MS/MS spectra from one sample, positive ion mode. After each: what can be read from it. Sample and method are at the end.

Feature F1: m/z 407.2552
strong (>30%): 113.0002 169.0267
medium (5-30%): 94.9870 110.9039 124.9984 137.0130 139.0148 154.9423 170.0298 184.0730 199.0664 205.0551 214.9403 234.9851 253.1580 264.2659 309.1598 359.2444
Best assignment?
C20H40O6P+; most likely C20H39O6P as [M+H]+. No structure assigned. A better scan would help confirm this. Retention time: 399 s.
Peaks: 113.0002 CH6O4P+; 139.0148 C3H8O4P+; 169.0267 C4H10O5P+; 309.1598 C17H26O3P+ (C3H14O3 lost)
Ranked candidates: CCCCCCCCCCCCCCCC(=O)OCC1COP(=O)(OC)O1 as [M+H]+ (in silico) (11%); CCCCCCCCCCCCCCCC(=O)OCC(O)COP(=O)(O)OC as [M+H-H2O]+ (6%); something else (83%)

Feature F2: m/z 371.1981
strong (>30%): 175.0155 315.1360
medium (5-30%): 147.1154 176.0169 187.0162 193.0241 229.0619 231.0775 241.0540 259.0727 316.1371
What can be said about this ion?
C19H32O5P+; most likely C19H31O5P as [M+H]+. No structure assigned. Retention time: 351 s.
Peaks: 175.0155 C6H8O4P+ (C13H24O lost); 187.0162 C7H8O4P+ (C12H24O lost); 229.0619 C10H14O4P+ (C9H18O lost); 231.0775 C10H16O4P+ (C9H16O lost); 259.0727 C11H16O5P+ (C8H16 lost); 315.1360 C15H24O5P+ (C4H8 lost)
Ranked candidates for C19H31O5P [M+H]+: CC1(CO)COP(=O)(Oc2ccc(C(C)(C)C)cc2C(C)(C)C)OC1 (in silico) (15%); something else (85%)

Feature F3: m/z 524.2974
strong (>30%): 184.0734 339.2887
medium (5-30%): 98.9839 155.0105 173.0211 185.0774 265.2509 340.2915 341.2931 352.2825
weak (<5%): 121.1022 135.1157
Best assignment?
A weak lead: LPS 18:1, C24H46NO9P, [M+H]+. Retention time: 359 s.
Peaks: 98.9839 H4O4P+; 155.0105 C3H8O5P+; 173.0211 C3H10O6P+; 184.0734 C5H15NO4P+; 339.2887 C21H39O3+ (C3H8NO6P lost)

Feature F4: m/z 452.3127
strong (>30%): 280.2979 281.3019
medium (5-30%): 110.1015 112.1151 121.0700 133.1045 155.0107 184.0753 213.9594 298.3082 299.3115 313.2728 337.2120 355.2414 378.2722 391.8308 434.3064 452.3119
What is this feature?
Best ion formula, uncertain: C22H47NO6P+. Retention time: 388 s.

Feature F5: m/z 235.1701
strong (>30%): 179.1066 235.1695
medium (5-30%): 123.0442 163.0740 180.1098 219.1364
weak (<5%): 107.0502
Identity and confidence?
Likely 3,5-Ditert-butyl-4-hydroxybenzaldehyde, CC(C)(C)c1cc(C=O)cc(C(C)(C)C)c1O (C15H22O2, [M+H]+). Retention time: 364 s.
Peaks: 123.0442 C7H7O2+ (C8H16 lost); 179.1066 C11H15O2+ (*c1cc(C=O)cc(C(C)(C)C)c1O); 235.1695 C15H23O2+ (precursor)
Ranked candidates for C15H22O2 [M+H]+: 3,5-Ditert-butyl-4-hydroxybenzaldehyde, CC(C)(C)c1cc(C=O)cc(C(C)(C)C)c1O (89%); 3,5-Di-tert-butylsalicylaldehyde, CC(C)(C)c1cc(C=O)c(O)c(C(C)(C)C)c1 (5%); something else (6%)

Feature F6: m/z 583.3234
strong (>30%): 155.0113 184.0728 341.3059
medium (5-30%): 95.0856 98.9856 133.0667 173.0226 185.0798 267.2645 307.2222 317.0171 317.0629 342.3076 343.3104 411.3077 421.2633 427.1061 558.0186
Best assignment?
Small ions: 95.0856 C7H11+. Retention time: 386 s.

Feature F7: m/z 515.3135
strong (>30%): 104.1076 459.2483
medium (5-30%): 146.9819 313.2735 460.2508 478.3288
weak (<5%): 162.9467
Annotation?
Best ion formula, uncertain: C26H47N2O6S+. Another ion of the same compound would help confirm this. Retention time: 354 s.

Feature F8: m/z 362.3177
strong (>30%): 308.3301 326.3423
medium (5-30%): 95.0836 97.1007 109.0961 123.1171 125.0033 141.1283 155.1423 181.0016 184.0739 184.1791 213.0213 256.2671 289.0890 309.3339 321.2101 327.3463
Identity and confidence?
Best ion formula, uncertain: C21H45ClNO+. Retention time: 377 s.
Peaks: 97.1007 C7H13+; 123.1171 C9H15+; 155.1423 C10H19O+; 308.3301 C21H42N+ (H3ClO lost); 326.3423 C21H44NO+ (HCl lost)
Ranked candidates for C21H44ClNO [M+H]+: 6-chloro-4-(diethylamino)heptadecan-2-ol, CCCCCCCCCCCC(Cl)CC(CC(C)O)N(CC)CC (4%); 18-(chloroamino)-4,6,9-trimethyloctadecan-1-ol, CC(CCCCCCCCCNCl)CCC(C)CC(C)CCCO (4%); 6-chloro-4-(dimethylamino)nonadecan-2-ol, CCCCCCCCCCCCCC(Cl)CC(CC(C)O)N(C)C (4%); 6-chloro-4-(dipropylamino)pentadecan-2-ol, CCCCCCCCCC(Cl)CC(CC(C)O)N(CCC)CCC (3%); something else (85%)

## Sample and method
Species: Homo sapiens
MS platform: maXis
Material: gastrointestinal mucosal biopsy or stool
Method: organic extract, maXis
Title: Human dataset
Repository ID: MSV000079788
